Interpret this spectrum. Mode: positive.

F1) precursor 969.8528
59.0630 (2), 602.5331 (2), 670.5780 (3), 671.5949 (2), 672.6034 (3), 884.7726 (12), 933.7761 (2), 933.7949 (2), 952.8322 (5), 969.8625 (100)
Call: Best ion formula, uncertain: C61H113N2O6+. This ion alone may not settle the call. Confidence 0.73. RT = 10.8 min.
Peak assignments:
  602.5331: C35H72NO6+
  670.5780: C43H76NO4+
  884.7726: C56H102NO6+
  952.8322: C61H110NO6+
  969.8625: C61H113N2O6+ (precursor)

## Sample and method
Study organism: Homo sapiens
Study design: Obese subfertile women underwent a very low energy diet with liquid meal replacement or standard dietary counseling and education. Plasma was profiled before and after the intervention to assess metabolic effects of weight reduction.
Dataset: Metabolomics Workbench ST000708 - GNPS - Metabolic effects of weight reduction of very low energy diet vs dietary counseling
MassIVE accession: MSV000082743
